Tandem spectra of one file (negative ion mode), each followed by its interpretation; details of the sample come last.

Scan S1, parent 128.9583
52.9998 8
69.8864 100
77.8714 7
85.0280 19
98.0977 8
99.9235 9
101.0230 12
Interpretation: Reads as inorganic or metal-containing ion. (p = 0.80) The spectrum may be mixed. It comes off at 1528 s. Collision energy 21.5.

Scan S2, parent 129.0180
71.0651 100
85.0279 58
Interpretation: Reads as inorganic or metal-containing ion. This scan alone may not settle the call. (p = 0.78) The spectrum may be mixed. It comes off at 1527 s. Collision energy 21.5.

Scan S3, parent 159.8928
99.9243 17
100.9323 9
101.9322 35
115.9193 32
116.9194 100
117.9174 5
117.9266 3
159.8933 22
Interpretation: Reads as inorganic or metal-containing ion. (p = 0.80) The spectrum may be mixed. It comes off at 1527 s. Collision energy 21.5.

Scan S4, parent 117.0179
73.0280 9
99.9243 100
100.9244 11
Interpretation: Reads as inorganic or metal-containing ion. (p = 0.80) The spectrum may be mixed. It comes off at 1528 s. Collision energy 21.5.

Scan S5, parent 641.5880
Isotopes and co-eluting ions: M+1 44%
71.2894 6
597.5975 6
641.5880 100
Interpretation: Tentative composition C43H77O3-. This scan alone may not settle the call. (p = 0.75). It comes off at 1527 s. Collision energy 21.5.
Peak formulas, by exact mass: 641.5880 C43H77O3- (precursor) | 597.5975 C42H77O-

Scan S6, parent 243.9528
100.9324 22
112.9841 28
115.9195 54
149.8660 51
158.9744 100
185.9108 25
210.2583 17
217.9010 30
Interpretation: Reads as inorganic or metal-containing ion. (p = 0.80). It comes off at 1528 s. Collision energy 21.5.

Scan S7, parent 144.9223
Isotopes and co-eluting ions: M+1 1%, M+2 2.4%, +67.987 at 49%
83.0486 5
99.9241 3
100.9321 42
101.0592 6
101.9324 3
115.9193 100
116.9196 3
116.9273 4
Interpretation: Reads as inorganic or metal-containing ion. (p = 0.80). It comes off at 1527 s. Collision energy 21.5.

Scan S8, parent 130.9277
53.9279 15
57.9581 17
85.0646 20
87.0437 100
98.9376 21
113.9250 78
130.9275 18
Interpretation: Reads as inorganic or metal-containing ion. This scan alone may not settle the call. (p = 0.78) The spectrum may be mixed. It comes off at 1527 s. Collision energy 21.5.

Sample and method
Organism: Solanum lycopersicum
Instrument: Thermo Q Exactive Plus Orbitrap
Method: C30 reversed phase, negative mode
Extract: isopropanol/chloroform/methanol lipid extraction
Treatment: hypoxia (48 h waterlogging)
Material: roots
Strain: Moneymaker
This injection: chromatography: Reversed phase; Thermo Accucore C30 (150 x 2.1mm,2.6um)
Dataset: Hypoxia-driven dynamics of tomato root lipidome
